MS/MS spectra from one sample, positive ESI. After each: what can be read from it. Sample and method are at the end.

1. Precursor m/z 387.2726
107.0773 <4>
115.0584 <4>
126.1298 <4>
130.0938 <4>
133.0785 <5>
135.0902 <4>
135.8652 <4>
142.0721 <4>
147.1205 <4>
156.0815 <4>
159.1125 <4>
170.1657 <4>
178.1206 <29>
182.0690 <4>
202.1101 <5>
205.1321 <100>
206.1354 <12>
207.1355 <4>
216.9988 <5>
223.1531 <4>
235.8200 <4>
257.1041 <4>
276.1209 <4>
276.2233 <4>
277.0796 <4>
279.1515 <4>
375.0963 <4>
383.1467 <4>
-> Ion formula C20H36N4NaO2+; adduct and structure open. A better scan would help confirm this. RT 4.1 min.
Peak formulas, by exact mass: 156.0815 = C11H10N+ | 159.1125 = C7H15N2O2+ | 170.1657 = C9H20N3+ | 178.1206 = C9H17NNaO+ | 205.1321 = C10H18N2NaO+ | 223.1531 = C9H20N4NaO+

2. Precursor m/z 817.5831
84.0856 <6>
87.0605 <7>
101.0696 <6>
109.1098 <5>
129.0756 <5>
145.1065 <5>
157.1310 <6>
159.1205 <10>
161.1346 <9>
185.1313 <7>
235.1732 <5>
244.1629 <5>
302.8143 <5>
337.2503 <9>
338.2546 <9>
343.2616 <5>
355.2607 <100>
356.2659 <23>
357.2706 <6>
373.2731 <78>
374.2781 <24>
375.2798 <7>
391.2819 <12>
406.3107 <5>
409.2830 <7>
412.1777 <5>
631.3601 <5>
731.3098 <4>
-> Ion formula C48H81O10+; adduct and structure open. A better scan would help confirm this. RT 5.1 min.

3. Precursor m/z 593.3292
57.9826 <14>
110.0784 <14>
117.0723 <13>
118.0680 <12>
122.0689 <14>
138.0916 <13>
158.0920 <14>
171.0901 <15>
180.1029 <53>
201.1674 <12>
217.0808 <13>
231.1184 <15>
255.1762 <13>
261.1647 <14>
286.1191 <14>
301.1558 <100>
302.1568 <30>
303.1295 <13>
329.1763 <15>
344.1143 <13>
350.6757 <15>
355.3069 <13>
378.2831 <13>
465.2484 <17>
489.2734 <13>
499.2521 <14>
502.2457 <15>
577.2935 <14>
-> Tentative composition C33H45N4O6+. A better scan would help confirm this. RT 5.3 min.
Structure candidates for C33H44N4O6 [M+H]+, most likely first: Urobilinogen, CCC1=C(C)C(Cc2[nH]c(Cc3[nH]c(CC4NC(=O)C(C)=C4CC)c(C)c3CCC(=O)O)c(CCC(=O)O)c2C)NC1=O (20%) | CCC1=C(C)C(Cc2[nH]c(Cc3[nH]c(C=C4NC(O)C(C)C4CC)c(C)c3CCC(=O)O)c(CCC(=O)O)c2C)=NC1=O (4%) | CCC1=C(C)C(Cc2[nH]c(Cc3[nH]c(C=C4NC(=O)C(C)C4CC)c(C)c3CCC(O)O)c(CCC(=O)O)c2C)=NC1=O (3%) | something else (73%)
Peak formulas, by exact mass: 138.0916 = C8H12NO+ | 158.0920 = C6H12N3O2+ | 180.1029 = C10H14NO2+ | 217.0808 = C8H13N2O5+ | 261.1647 = C20H21+ | 286.1191 = C15H16N3O3+ | 301.1558 = C17H21N2O3+ | 303.1295 = C11H19N4O6+ | 344.1143 = C18H18NO6+ | 465.2484 = C26H33N4O4+ | 499.2521 = C26H35N4O6+ | 502.2457 = C30H34N2O5+•

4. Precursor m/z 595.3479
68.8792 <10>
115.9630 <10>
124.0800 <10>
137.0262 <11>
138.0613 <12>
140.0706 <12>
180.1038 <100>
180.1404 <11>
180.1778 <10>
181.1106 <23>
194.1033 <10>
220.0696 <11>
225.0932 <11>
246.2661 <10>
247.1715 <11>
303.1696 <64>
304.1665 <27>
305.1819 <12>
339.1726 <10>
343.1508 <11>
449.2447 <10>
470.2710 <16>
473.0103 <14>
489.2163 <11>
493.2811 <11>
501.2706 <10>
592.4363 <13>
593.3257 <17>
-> Tentative composition C33H47N4O6+. RT 5.7 min.

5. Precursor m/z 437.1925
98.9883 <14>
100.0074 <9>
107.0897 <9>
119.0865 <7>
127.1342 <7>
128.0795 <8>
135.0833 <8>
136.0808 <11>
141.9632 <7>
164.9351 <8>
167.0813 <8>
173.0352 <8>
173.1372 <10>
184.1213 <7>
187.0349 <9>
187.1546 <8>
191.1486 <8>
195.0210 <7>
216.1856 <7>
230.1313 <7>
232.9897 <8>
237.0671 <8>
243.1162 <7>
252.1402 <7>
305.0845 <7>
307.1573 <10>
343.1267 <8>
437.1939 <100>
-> Tentative composition C24H30NaO6+. A better scan would help confirm this. RT 6.1 min.

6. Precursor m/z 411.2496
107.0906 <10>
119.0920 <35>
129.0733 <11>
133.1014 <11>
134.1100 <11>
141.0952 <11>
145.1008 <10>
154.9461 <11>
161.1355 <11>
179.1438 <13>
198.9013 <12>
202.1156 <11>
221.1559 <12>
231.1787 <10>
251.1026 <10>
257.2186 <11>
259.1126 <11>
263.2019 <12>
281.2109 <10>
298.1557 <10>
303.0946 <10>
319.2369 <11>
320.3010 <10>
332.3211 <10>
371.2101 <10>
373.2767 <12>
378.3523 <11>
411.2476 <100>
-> Small ions: 145.1008 C11H13+, 133.1014 C10H13+. RT 6.2 min.

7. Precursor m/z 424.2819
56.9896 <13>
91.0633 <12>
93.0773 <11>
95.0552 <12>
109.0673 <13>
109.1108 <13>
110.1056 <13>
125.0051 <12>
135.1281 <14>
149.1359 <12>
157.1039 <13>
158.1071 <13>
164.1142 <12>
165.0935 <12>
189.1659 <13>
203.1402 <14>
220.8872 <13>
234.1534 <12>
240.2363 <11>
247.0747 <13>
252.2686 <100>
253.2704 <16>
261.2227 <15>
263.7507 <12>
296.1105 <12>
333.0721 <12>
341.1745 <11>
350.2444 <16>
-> Tentative composition C20H43NO6P+. A better scan would help confirm this. Much of the strong signal is not assigned to this ion. RT 6.7 min.

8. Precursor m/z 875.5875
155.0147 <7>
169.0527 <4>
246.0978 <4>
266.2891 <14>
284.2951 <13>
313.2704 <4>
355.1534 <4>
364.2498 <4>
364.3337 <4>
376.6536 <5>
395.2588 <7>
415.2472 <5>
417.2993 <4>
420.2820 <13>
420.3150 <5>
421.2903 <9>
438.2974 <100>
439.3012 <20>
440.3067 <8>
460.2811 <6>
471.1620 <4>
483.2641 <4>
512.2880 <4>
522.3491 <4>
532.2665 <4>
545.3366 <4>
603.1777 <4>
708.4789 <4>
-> Tentative composition C42H89N2O12P2+. This ion alone may not settle the call. RT 7.0 min.
Peak formulas, by exact mass: 246.0978 = C10H16NO6+ | 284.2951 = C18H38NO+ | 438.2974 = C21H45NO6P+ | 460.2811 = C23H43NO6P+ | 483.2641 = C22H45O7P2+ | 512.2880 = C23H48NO7P2+ | 522.3491 = C26H54NO5P2+ | 545.3366 = C25H55O8P2+

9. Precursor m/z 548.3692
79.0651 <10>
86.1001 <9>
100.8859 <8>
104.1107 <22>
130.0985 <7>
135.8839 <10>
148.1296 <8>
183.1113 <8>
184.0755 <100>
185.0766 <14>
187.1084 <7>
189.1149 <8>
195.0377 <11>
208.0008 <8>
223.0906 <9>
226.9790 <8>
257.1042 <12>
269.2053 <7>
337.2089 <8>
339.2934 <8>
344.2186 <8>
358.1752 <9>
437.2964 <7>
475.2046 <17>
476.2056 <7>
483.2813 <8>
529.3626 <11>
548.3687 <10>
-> A weak lead: LPC 20:2 or its isomer PC O-20:2, C28H54NO7P, [M+H]+. RT 7.2 min.
Peak formulas, by exact mass: 184.0755 = C12H10NO+ | 208.0008 = C5H7NO6P+ | 344.2186 = C14H35NO6P+ | 548.3687 = precursor

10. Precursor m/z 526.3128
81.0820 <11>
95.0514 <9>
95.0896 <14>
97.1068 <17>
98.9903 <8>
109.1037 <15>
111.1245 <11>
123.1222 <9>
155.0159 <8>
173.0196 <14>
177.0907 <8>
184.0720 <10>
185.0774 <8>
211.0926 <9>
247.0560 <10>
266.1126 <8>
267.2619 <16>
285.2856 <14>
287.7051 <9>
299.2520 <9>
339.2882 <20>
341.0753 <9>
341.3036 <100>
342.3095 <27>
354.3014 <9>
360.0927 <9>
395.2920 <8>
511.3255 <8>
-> Tentative composition C24H49NO9P+. RT 7.3 min.

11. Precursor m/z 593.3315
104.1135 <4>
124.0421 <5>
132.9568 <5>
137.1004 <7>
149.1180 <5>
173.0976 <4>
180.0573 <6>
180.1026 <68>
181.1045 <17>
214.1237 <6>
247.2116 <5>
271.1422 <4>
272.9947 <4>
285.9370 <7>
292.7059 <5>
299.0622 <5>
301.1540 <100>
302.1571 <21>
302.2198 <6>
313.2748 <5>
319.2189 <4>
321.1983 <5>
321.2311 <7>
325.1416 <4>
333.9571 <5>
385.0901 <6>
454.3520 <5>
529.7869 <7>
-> Tentative composition C33H45N4O6+. Class: Tetrapyrroles and derivatives. RT 7.4 min.
Structure candidates for C33H44N4O6 [M+H]+, most likely first: Urobilinogen, CCC1=C(C)C(Cc2[nH]c(Cc3[nH]c(CC4NC(=O)C(C)=C4CC)c(C)c3CCC(=O)O)c(CCC(=O)O)c2C)NC1=O (10%) | CCC1=C(C)C(Cc2[nH]c(Cc3[nH]c(C=C4NC(O)C(C)C4CC)c(C)c3CCC(=O)O)c(CCC(=O)O)c2C)=NC1=O (5%) | C=CC1=C(C)C(Cc2[nH]c(Cc3[nH]c(C=C4NC(=O)C(C)C4CC)c(C)c3CCC(O)O)c(CCC(=O)O)c2C)NC1=O (4%) | CCC1=C(C)C(Cc2[nH]c(Cc3[nH]c(C=C4NC(=O)C(C)C4CC)c(C)c3CCC(O)O)c(CCC(=O)O)c2C)=NC1=O (3%) | something else (78%)
Peak formulas, by exact mass: 149.1180 = C7H17O3+ | 180.1026 = C10H14NO2+ | 214.1237 = C14H16NO+ | 247.2116 = C11H27N4O2+ | 301.1540 = C17H21N2O3+ | 313.2748 = C19H37O3+ | 319.2189 = C22H27N2+ | 321.2311 = C22H29N2+

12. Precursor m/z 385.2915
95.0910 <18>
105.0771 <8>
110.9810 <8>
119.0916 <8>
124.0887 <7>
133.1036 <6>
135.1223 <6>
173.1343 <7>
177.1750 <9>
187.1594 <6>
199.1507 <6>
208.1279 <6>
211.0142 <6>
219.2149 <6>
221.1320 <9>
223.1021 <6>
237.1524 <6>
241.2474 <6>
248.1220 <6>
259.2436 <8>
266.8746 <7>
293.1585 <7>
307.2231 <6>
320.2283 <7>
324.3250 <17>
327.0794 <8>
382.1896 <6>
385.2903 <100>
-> Not annotated. RT 7.8 min.

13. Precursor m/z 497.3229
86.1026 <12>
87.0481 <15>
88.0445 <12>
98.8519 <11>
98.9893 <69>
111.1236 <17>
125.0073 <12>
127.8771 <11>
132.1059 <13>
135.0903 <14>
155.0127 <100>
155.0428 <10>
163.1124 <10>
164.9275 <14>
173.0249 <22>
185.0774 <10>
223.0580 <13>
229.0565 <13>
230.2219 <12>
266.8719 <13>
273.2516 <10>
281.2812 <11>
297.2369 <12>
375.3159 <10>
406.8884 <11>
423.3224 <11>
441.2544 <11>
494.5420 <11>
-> Mass differences fit C2H2O3 to 423.3224. Small ions: 163.1124 C11H15O+. RT 8.1 min.

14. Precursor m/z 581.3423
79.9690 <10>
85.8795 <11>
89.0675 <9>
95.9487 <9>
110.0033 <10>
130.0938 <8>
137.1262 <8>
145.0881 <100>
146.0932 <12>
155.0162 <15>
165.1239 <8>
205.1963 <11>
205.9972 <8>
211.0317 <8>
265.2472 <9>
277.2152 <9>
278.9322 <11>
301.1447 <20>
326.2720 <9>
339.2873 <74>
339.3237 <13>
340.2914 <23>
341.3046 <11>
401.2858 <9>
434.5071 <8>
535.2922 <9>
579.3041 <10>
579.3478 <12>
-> Tentative composition C28H54O10P+. A better scan would help confirm this. Much of the strong signal is not assigned to this ion. RT 8.1 min.

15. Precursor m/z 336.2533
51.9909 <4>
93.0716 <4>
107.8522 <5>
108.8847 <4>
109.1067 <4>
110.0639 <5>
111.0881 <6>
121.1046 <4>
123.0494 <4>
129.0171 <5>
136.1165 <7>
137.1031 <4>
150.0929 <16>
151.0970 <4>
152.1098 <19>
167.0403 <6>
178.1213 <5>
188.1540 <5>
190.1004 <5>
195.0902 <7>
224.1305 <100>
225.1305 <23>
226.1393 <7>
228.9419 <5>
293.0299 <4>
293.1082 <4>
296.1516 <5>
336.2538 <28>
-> Ion formula C20H34NO3+; adduct and structure open. Much of the strong signal is not assigned to this ion. RT 8.4 min.

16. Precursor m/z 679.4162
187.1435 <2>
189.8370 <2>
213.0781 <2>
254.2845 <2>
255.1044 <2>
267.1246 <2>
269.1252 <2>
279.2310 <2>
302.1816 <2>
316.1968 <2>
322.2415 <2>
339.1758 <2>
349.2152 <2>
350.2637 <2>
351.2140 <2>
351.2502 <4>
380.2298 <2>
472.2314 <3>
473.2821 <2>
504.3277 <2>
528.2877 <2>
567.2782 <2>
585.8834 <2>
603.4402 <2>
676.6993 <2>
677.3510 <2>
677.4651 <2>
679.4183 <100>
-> Ion formula C39H60NaO8+; adduct and structure open. This ion alone may not settle the call. RT 8.6 min.

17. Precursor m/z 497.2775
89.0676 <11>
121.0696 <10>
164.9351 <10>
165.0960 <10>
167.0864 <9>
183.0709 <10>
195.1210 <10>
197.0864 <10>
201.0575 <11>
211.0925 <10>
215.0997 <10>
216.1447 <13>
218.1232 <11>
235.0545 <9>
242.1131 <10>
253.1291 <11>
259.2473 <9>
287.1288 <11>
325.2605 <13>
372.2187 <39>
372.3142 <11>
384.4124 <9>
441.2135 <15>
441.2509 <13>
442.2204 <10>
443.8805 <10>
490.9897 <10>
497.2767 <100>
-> Tentative composition C28H43NaO4P+. This ion alone may not settle the call. RT 8.7 min.

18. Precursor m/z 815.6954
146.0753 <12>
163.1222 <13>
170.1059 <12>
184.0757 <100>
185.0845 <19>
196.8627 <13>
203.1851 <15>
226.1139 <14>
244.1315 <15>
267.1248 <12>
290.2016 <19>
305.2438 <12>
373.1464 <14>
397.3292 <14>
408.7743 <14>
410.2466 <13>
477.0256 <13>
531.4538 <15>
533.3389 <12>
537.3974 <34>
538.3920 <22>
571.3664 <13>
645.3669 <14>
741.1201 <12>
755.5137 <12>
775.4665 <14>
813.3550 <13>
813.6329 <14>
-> Ion formula C47H96N2O6P+; adduct and structure open. A better scan would help confirm this. RT 9.5 min.

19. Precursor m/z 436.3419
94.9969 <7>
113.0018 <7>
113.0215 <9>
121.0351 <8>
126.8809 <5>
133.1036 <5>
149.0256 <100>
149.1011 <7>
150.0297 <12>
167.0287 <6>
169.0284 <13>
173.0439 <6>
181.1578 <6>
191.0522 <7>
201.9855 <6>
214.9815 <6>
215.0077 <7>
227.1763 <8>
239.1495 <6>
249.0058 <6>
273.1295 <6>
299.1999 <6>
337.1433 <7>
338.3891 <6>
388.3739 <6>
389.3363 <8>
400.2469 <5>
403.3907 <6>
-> Ion formula C26H46NO4+; adduct and structure open. RT 9.9 min.

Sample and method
Source: Mus musculus
Mass spectrometer: maXis
Study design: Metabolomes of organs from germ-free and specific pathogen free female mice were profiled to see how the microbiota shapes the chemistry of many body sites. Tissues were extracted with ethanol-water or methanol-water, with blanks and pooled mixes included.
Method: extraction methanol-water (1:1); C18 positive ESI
Extract: methanol-water (1:1)
Genotype: specific pathogen free
Sex: female
Health: healthy
Dataset: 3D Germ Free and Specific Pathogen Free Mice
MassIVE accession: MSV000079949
